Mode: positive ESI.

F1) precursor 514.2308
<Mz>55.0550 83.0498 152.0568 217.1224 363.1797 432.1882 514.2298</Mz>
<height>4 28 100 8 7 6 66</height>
<ann>"C4H7+" "C5H7O+" "C5H6N5O+" "C14H17O2+" "C20H27O6+" "C20H26N5O6+" "C25H32N5O7+ (precursor)"</ann>
-> Tentative composition C25H32N5O7+. Confidence 0.51. Retention 5.6 min.

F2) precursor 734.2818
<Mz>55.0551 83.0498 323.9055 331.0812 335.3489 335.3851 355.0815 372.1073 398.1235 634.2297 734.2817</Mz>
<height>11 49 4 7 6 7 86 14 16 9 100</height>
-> Small ions: 83.0498 C5H7O+, 55.0551 C4H7+. Formula: undetermined. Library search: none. Retention 5.6 min.

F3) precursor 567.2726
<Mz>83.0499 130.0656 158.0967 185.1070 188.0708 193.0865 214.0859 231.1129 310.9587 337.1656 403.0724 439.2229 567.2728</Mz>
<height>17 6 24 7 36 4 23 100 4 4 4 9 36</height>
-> Small ions: 158.0967 C11H12N+, 130.0656 C9H8N+, 83.0499 C5H7O+. Formula: undetermined. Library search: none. Retention 5.9 min.

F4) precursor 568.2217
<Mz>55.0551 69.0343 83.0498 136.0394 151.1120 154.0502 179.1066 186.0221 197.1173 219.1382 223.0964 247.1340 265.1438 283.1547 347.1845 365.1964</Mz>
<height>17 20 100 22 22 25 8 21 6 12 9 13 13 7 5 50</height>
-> Small ions: 154.0502 C7H8NO3+, 151.1120 C10H15O+, 83.0498 C5H7O+, 69.0343 C4H5O+, 55.0551 C4H7+. Tentative formulas, best first: C27H38NO10S+ (96% of fragment height). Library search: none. Retention 5.7 min.

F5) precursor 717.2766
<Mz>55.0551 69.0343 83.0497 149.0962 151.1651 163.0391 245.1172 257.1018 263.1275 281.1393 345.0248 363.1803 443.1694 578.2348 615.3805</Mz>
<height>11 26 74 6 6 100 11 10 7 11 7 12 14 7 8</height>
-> Tentative formulas, best first: C36H45O15+ (91% of fragment height). Top candidate: [M+H]+ of C36H44O15. If C36H45O15+: peaks explained: 443.1694 C24H27O8+, 363.1803 C20H27O6+, 345.0248 C16H9O9+, 281.1393 C15H21O5+, 263.1275 C15H19O4+, 257.1018 C12H17O6+, 245.1172 C15H17O3+, 163.0391 C9H7O3+, 149.0962 C10H13O+, 83.0497 C5H7O+, 69.0343 C4H5O+, 55.0551 C4H7+. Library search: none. Retention 6.2 min.

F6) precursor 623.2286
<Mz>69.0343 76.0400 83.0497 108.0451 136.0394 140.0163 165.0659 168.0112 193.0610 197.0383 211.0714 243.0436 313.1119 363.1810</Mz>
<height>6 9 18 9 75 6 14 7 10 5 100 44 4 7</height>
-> Small ions: 108.0451 C6H6NO+, 83.0497 C5H7O+, 76.0400 C2H6NO2+, 69.0343 C4H5O+. Formula: undetermined. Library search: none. Retention 6.1 min.

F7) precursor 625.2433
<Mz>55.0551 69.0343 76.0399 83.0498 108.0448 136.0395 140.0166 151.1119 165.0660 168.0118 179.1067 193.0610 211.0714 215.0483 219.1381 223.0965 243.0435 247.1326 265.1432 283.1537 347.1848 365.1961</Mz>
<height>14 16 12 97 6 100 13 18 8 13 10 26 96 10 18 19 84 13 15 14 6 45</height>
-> Small ions: 151.1119 C10H15O+, 108.0448 C6H6NO+, 83.0498 C5H7O+, 76.0399 C2H6NO2+, 69.0343 C4H5O+, 55.0551 C4H7+. Formula: undetermined. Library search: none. Retention 5.7 min.

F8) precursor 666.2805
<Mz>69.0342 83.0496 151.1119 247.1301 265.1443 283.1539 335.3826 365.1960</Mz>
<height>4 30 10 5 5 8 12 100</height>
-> Small ions: 151.1119 C10H15O+, 83.0496 C5H7O+. Formula: undetermined. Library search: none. Retention 5.8 min.

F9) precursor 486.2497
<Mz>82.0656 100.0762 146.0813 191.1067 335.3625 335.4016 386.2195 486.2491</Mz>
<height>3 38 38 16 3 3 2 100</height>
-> Small ions: 146.0813 C6H12NO3+, 100.0762 C5H10NO+, 82.0656 C5H8N+. Tentative formulas, best first: C27H36NO7+ (67% of fragment height). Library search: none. Retention 5.8 min.

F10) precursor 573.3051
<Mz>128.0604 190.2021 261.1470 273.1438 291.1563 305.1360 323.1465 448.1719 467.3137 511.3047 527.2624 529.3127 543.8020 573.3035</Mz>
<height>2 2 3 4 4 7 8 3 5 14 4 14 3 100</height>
<ann>"" "" "C14H22NaO3+" "" "C15H24NaO4+" "C15H22NaO5+" "C15H24NaO6+" "C21H29NaO9+•" "C28H44NaO4+" "C29H44NaO6+" "C28H40NaO8+" "C29H46NaO7+" "" "C30H46NaO9+ (precursor)"</ann>
-> C30H46NaO9+; most likely C30H46O9 as [M+Na]+. No structure assigned. Confidence 0.86. Retention 6.2 min.

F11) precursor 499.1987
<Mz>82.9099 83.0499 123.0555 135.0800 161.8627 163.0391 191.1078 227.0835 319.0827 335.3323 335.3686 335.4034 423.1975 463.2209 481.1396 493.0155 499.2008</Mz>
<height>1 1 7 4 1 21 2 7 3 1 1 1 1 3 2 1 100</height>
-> Mass differences fit HCl to 463.2209. Small ions: 123.0555 C6H7N2O+, 83.0499 C5H7O+. Formula: undetermined. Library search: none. Retention 5.7 min.

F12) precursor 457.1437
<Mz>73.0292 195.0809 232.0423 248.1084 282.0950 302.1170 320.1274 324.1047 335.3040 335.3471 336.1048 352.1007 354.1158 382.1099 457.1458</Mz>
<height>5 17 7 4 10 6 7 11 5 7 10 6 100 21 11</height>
<ann>"C3H5O2+" "" "C12H10NO2S+" "" "C17H16NOS+" "C20H16NO2+" "C20H18NO3+" "C19H18NO2S+" "" "" "C20H18NO2S+" "C20H18NO3S+" "C20H20NO3S+" "C21H20NO4S+" "C23H25N2O6S+ (precursor)"</ann>
-> Tentative composition C23H25N2O6S+. Confidence 0.51. Retention 5.7 min.

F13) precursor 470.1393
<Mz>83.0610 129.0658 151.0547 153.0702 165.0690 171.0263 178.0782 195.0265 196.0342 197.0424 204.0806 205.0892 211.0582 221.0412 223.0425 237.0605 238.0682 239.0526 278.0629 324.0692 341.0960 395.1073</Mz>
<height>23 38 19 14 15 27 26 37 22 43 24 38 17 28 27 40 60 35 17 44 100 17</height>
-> Mass differences fit C2H5NO2 to 395.1073, C5H7NO3 to 341.0960. Small ions: 129.0658 C5H9N2O2+, 83.0610 C4H7N2+. Formula: undetermined. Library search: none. Retention 5.9 min.

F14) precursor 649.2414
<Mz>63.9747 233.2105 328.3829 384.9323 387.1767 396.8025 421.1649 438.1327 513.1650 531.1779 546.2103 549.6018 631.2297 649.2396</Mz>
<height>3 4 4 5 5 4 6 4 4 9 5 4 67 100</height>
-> Mass differences fit H2O to 631.2297. Tentative formulas, best first: C31H37F3N4O6P+ (76% of fragment height); C34H37N2O11+ (71% of fragment height). Top candidate: [M+H]+ of C31H36F3N4O6P. If C31H37F3N4O6P+: assigned ions: 631.2297 C31H35F3N4O5P+, 233.2105 C13H29O3+. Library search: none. Retention 6.4 min.

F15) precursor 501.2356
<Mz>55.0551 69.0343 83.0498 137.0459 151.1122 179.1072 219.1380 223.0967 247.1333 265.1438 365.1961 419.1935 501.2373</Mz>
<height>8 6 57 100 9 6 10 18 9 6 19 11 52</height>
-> Small ions: 151.1122 C10H15O+, 137.0459 C5H5N4O+, 83.0498 C5H7O+, 69.0343 C4H5O+, 55.0551 C4H7+. Formula: undetermined. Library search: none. Retention 6.1 min.

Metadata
Organism or sample type: Ratibida pinnata
MS platform: Orbitrap Fusion
Material: flower
Setting: botanical garden, adult live plants
Title: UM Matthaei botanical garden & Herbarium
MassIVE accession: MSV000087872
